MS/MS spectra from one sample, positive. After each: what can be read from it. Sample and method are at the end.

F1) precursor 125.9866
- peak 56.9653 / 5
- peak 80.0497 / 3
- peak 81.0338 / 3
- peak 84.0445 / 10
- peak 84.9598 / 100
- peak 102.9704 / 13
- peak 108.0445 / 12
Reads as calcium adduct ion (CaC3H4NO2+). Estimated probability 0.65. It comes off at 218 s.

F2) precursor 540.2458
- peak 64.9777 / 7
- peak 85.0285 / 5 = C4H5O2+
- peak 89.1228 / 5
- peak 96.9753 / 5
- peak 160.1169 / 5
- peak 179.1069 / 7 = C11H15O2+
- peak 223.1123 / 6 = C16H15O+
- peak 241.1227 / 11 = C16H17O2+
- peak 243.1382 / 11 = C16H19O2+
- peak 273.1120 / 8 = C16H17O4+
- peak 283.1693 / 100 = C19H23O2+
- peak 284.1725 / 19
- peak 285.1849 / 6 = C19H25O2+
- peak 287.3079 / 5
- peak 301.1785 / 5
- peak 329.1750 / 8 = C20H25O4+
- peak 347.1855 / 30 = C20H27O5+ loss of C6H11NO6
- peak 459.2016 / 6 = C25H31O8+ loss of CH7NO3
Ion formula probably C26H38NO11+. Estimated probability 0.70. It comes off at 221 s.

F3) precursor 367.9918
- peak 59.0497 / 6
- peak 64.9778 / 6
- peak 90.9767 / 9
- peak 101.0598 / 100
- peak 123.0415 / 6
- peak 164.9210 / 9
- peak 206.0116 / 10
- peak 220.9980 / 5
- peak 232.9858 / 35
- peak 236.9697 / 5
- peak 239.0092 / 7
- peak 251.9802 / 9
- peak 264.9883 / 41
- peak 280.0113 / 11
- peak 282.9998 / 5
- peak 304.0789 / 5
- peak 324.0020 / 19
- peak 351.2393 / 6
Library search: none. No formula scored well. Precursor loses CO2 to 324.0020. Small ions: 101.0598 C5H9O2+, 59.0497 C3H7O+. It comes off at 220 s.

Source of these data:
Source: Homo sapiens
Acquired on: Q Exactive
Study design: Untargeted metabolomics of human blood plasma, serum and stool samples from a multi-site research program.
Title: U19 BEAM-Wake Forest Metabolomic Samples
